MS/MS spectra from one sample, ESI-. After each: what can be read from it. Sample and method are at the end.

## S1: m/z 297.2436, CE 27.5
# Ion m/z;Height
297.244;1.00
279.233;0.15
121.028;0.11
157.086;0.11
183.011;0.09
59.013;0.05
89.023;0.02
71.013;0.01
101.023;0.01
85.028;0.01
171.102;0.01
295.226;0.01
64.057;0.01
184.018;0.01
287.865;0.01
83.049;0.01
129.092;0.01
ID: The ion is C18H33O3-.

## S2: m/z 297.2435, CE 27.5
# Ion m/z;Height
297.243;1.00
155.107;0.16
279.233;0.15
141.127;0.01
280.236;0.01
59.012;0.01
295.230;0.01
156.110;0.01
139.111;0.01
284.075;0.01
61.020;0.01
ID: Best ion formula, uncertain: C18H33O3-. The call may need more than this one scan.

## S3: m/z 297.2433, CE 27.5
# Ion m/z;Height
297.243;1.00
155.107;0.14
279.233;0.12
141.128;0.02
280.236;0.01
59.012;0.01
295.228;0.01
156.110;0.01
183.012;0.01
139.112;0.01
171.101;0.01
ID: Best ion formula, uncertain: C18H33O3-. The call may need more than this one scan.

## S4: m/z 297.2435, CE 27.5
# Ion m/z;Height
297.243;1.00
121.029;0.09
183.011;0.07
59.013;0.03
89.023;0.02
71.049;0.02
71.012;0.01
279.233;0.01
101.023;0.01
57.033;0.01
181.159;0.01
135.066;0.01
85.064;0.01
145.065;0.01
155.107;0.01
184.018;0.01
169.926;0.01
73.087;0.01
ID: The ion is C18H33O3-.

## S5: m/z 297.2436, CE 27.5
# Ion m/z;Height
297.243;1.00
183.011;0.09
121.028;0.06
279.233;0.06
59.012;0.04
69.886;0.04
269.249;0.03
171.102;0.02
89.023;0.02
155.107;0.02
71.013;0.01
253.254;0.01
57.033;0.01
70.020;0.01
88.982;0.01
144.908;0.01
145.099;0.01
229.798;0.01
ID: The ion is C18H33O3-.

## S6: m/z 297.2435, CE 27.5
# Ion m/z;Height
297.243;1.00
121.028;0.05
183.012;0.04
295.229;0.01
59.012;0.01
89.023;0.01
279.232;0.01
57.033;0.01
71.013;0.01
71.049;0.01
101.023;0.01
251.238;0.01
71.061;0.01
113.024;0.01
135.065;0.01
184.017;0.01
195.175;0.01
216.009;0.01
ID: The ion is C18H33O3-.

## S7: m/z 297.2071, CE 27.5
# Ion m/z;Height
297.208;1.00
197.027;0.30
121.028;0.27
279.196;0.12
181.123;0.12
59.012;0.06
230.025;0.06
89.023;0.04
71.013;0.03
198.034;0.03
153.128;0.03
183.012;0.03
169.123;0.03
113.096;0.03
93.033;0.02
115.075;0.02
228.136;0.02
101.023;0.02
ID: Best ion formula, uncertain: C17H29O4-.

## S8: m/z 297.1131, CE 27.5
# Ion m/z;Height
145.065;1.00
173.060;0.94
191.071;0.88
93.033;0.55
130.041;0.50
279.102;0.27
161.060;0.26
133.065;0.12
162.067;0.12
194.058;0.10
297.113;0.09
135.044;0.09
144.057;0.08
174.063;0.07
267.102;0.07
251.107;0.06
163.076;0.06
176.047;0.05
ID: By mass alone: 144.057 C8H6N3-, 130.041 C7H4N3-.

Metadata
Organism listed for the study: Cucurbita moschata
Instrument: Q Exactive
Data set: Reference metabolome of Cucurbita moschata, several tissues, redundant spectra removed
